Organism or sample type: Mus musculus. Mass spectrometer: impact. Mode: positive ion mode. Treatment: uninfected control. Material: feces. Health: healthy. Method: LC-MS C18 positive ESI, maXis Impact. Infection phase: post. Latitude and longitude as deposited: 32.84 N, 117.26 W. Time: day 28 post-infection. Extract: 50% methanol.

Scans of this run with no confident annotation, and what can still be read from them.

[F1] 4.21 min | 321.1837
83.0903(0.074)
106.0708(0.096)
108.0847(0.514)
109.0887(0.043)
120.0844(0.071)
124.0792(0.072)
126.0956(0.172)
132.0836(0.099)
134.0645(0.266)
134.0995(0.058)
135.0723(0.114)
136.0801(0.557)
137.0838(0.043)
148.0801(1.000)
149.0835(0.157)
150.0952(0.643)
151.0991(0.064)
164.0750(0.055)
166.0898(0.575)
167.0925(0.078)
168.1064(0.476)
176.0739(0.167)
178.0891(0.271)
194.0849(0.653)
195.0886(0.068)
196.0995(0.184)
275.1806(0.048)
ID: Ranked ion formulas (unconfirmed): C14H29N2O4S+ 0.21.

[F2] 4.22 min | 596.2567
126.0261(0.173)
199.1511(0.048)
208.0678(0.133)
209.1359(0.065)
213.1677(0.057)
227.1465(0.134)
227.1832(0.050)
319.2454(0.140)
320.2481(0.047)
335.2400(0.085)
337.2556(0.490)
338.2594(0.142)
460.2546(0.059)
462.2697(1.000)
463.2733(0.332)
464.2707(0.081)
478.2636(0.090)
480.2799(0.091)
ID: [M+H]+ of C26H45NO10S2; a weak lead is 3-Sulfocholyltaurine, CC(CCC(=O)NCCS(=O)(=O)O)C1CCC2C3C(O)CC4CC(OS(=O)(=O)O)CCC4(C)C3CC(O)C12C or something close to it. Likely class: Steroids and steroid derivatives. Confidence 0.52.
Chance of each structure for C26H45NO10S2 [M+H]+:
  0.40 3-Sulfocholyltaurine, CC(CCC(=O)NCCS(=O)(=O)O)C1CCC2C3C(O)CC4CC(OS(=O)(=O)O)CCC4(C)C3CC(O)C12C
  0.13 CC(CCC(=O)NCCS(=O)(=O)O)C1CCC2C3C(OS(=O)(=O)O)CC4CC(O)CCC4(C)C3CC(O)C12C
  0.06 CC(CCC(=O)NCCS(=O)(=O)O)C1CCC2C3C(OS(=O)(=O)O)C(O)C4CC(O)CCC4(C)C3CCC12C
  0.41 other
Peak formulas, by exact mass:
  m/z 227.1832 C14H27S+
  m/z 213.1677 C13H25S+
  m/z 209.1359 C13H21S+

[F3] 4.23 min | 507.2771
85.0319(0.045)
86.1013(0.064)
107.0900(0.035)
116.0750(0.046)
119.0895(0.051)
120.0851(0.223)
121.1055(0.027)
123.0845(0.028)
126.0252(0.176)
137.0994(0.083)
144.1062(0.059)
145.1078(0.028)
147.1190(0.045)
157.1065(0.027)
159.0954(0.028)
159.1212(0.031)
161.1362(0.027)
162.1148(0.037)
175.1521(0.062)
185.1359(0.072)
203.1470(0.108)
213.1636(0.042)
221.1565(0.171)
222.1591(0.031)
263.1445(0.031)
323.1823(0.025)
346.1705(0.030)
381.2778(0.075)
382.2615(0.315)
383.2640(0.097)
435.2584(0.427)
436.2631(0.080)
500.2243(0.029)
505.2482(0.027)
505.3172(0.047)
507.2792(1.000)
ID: Tentative composition C23H43N2O8S+. Confidence 0.51.
Peak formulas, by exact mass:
  m/z 507.2792 C23H43N2O8S+ (precursor)
  m/z 435.2584 C20H39N2O6S+ loss of C3H4O2
  m/z 346.1705 C16H28NO5S+
  m/z 323.1823 C13H27N2O7+
  m/z 213.1636 C16H21+
  m/z 203.1470 C11H23OS+
  m/z 185.1359 C11H21S+
  m/z 162.1148 C7H16NO3+
  m/z 161.1362 C9H21S+
  m/z 159.1212 C9H19S+
  m/z 159.0954 C7H15N2S+
  m/z 157.1065 C9H17S+
  m/z 147.1190 C11H15+
  m/z 120.0851 C5H14NS+
  m/z 119.0895 C6H15S+

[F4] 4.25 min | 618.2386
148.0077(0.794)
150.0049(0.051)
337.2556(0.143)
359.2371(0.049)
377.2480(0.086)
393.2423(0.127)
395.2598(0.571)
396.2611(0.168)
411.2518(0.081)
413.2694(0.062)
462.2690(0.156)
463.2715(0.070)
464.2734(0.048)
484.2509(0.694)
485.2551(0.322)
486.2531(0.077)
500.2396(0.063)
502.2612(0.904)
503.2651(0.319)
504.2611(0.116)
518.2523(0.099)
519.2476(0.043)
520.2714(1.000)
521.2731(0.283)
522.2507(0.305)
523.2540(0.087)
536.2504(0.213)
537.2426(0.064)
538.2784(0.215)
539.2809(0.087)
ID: [M+Na]+ of C26H45NO10S2; a weak lead is 3-Sulfocholyltaurine, CC(CCC(=O)NCCS(=O)(=O)O)C1CCC2C3C(O)CC4CC(OS(=O)(=O)O)CCC4(C)C3CC(O)C12C or something close to it. Likely class: Steroids and steroid derivatives. Confidence 0.51.
Chance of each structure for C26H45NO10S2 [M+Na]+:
  0.13 3-Sulfocholyltaurine, CC(CCC(=O)NCCS(=O)(=O)O)C1CCC2C3C(O)CC4CC(OS(=O)(=O)O)CCC4(C)C3CC(O)C12C
  0.09 CC(CCC(=O)NCCS(=O)(=O)O)C1CCC2C3C(OS(=O)(=O)O)CC4CC(O)CCC4(C)C3CC(O)C12C
  0.07 CC(CCC(=O)NCCS(=O)(=O)O)C1CCC2C3C(OS(=O)(=O)O)C(O)C4CC(O)CCC4(C)C3CCC12C
  0.71 other
Peak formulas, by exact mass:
  m/z 522.2507 C25H41NNaO7S+ loss of CH4O3S
  m/z 520.2714 C26H43NNaO6S+ loss of H2O4S
  m/z 500.2396 C21H42NO8S2+
  m/z 148.0077 C4H6NO3S+

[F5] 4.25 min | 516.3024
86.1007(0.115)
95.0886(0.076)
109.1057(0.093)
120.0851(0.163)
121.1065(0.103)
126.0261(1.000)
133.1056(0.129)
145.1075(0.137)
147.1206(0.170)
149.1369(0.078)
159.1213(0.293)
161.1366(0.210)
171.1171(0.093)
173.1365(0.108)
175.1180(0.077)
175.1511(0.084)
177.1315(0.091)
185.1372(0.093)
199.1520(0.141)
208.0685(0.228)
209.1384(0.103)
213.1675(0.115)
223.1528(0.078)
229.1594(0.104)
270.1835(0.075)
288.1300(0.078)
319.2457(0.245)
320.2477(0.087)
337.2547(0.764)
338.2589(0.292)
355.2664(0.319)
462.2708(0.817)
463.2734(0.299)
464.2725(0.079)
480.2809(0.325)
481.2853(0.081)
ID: Likely formula C26H45NO7S ([M+H]+, ion C26H46NO7S+). Likely class: Steroids and steroid derivatives. Confidence 0.87.
Chance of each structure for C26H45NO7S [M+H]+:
  0.49 taurohyocholic acid, CC(CCC(=O)NCCS(=O)(=O)O)C1CCC2C3C(O)C(O)C4CC(O)CCC4(C)C3CCC12C
  0.07 CC(CCC(=O)NCCS(=O)(=O)O)C1CCC2C3(O)CCC4CC(O)CCC4(C)C3CC(O)C12C
  0.44 other
Peak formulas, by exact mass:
  m/z 480.2809 C26H42NO5S+ loss of 2 H2O
  m/z 462.2708 C26H40NO4S+ loss of 3 H2O
  m/z 337.2547 C24H33O+
  m/z 288.1300 C13H22NO4S+
  m/z 229.1594 C16H21O+
  m/z 223.1528 C14H23S+
  m/z 213.1675 C13H25S+
  m/z 199.1520 C12H23S+
  m/z 185.1372 C11H21S+
  m/z 177.1315 C9H21OS+
  m/z 173.1365 C10H21S+
  m/z 171.1171 C13H15+
  m/z 161.1366 C9H21S+
  m/z 159.1213 C9H19S+
  m/z 147.1206 C8H19S+
  m/z 133.1056 C7H17S+
  m/z 120.0851 C5H14NS+

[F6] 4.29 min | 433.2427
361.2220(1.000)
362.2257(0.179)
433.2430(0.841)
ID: Likely formula C19H38O9 ([M+Na]+, ion C19H38NaO9+). Confidence 0.72.
Chance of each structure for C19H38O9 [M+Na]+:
  0.23 CCCCOCCOCCOCCOCCOCCOCCOCCC(=O)O
  0.77 other

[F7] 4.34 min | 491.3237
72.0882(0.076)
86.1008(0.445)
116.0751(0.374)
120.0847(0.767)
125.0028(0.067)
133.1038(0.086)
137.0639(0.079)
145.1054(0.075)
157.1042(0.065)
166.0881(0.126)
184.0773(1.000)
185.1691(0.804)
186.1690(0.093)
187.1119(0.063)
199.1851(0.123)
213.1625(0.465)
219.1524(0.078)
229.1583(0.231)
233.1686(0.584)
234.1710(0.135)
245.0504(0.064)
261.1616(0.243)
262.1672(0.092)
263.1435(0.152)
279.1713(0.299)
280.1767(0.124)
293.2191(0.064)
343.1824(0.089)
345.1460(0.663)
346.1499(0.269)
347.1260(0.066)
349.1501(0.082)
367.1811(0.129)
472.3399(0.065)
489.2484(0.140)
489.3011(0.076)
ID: Likely formula C26H42N4O5 ([M+H]+, ion C26H43N4O5+). Some main peaks are unassigned, so the spectrum may be mixed.

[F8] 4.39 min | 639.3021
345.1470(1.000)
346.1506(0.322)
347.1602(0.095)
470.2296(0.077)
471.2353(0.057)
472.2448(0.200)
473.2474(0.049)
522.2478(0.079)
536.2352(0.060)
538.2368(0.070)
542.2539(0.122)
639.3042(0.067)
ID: Tentative composition C33H43N4O9+. A better scan would help confirm this. Confidence 0.63.
Peak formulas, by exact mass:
  m/z 639.3042 C33H43N4O9+ (precursor)
  m/z 542.2539 C28H36N3O8+ loss of C5H7NO
  m/z 538.2368 C32H32N3O5+
  m/z 536.2352 C30H34NO8+
  m/z 471.2353 C22H35N2O9+
  m/z 470.2296 C25H32N3O6+
  m/z 345.1470 C18H21N2O5+

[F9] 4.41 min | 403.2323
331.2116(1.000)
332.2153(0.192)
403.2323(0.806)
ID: Likely formula C18H36O8 ([M+Na]+, ion C18H36NaO8+). Confidence 0.85.
Chance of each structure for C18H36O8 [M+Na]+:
  0.30 CC(O)COC(C)COC(C)COC(C)COC(C)COCCC(=O)O
  0.12 CCC(C)COCCOCCOCCOCCOCCOCCC(=O)O
  0.03 CC(O)COC(C)COC(C)COC(C)COC(C)COC(C)C(=O)O (in silico)
  0.55 other

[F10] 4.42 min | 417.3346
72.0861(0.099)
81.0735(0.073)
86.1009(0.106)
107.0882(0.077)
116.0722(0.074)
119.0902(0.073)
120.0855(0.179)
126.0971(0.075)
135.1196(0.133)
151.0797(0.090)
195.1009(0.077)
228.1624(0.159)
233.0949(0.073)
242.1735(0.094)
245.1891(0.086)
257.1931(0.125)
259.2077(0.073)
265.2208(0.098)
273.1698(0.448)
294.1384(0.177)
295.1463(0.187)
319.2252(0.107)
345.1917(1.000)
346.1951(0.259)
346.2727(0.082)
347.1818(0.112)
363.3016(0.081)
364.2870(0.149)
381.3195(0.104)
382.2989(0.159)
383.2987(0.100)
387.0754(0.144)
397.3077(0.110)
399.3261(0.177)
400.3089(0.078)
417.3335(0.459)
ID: Tentative composition C27H45O3+. A better scan would help confirm this. Some main peaks are unassigned, so the spectrum may be mixed.

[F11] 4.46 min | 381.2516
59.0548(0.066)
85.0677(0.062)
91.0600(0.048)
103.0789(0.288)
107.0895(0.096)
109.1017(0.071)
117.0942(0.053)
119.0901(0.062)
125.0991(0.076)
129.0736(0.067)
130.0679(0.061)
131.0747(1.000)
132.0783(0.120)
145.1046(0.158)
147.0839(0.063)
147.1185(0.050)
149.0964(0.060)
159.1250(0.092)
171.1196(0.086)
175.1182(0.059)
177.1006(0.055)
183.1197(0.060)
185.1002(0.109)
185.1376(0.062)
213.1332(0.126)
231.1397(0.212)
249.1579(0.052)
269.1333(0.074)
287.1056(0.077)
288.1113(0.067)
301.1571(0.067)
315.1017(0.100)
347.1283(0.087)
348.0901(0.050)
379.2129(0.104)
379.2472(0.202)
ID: Tentative composition C18H37O8+. Another ion of the same compound would help confirm this. Some main peaks are unassigned, so the spectrum may be mixed.

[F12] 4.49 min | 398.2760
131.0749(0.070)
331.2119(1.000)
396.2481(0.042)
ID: Likely formula C18H36O8 ([M+NH4]+, ion C18H40NO8+). Another ion of the same compound would help confirm this. Confidence 0.79.
Peak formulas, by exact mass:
  m/z 331.2119 C17H31O6+ loss of CH9NO2

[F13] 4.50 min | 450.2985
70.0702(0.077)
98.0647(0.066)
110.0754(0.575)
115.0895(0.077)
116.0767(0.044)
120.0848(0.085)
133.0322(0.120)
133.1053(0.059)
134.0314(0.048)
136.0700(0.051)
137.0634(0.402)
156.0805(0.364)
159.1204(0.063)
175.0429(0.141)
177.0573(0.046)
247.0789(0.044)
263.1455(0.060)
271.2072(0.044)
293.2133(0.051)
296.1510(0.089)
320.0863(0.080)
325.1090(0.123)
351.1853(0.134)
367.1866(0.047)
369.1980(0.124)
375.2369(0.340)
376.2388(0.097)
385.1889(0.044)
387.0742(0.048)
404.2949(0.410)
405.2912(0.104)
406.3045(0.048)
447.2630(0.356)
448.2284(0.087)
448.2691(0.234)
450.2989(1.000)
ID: Tentative composition C24H40N3O5+. A better scan would help confirm this.

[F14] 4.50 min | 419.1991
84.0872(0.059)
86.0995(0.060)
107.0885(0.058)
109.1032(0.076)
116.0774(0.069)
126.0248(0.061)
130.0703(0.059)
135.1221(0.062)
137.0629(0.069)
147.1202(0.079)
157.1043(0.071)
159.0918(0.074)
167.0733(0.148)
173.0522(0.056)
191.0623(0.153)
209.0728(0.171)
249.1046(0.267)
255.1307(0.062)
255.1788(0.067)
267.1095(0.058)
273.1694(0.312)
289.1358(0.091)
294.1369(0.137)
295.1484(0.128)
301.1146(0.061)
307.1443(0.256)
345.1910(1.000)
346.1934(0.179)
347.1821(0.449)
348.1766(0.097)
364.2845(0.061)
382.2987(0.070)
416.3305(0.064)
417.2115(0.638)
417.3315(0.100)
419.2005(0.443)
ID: Unknown.

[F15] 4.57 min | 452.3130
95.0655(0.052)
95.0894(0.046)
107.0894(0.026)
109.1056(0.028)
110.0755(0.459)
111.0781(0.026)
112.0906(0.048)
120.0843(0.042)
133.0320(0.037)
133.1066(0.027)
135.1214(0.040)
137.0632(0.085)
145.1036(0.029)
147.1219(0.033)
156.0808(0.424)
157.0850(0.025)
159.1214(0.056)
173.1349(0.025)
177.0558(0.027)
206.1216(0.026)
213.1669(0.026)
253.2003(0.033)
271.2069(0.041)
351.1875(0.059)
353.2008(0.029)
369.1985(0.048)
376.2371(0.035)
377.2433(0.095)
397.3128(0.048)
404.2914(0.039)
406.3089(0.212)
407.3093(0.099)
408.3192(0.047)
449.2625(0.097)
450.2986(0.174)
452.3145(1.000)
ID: Ion formula C24H42N3O5+; adduct and structure open. A better scan would help confirm this.

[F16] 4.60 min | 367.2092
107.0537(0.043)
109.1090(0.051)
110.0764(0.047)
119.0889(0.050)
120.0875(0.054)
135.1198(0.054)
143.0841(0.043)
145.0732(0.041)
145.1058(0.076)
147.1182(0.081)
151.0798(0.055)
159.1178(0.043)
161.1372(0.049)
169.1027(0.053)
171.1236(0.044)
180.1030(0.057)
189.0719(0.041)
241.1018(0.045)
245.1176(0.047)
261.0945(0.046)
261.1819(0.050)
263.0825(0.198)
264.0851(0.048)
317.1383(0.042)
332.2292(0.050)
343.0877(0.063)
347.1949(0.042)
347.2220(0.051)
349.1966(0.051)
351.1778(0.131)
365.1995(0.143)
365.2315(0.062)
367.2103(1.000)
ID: Unassigned.
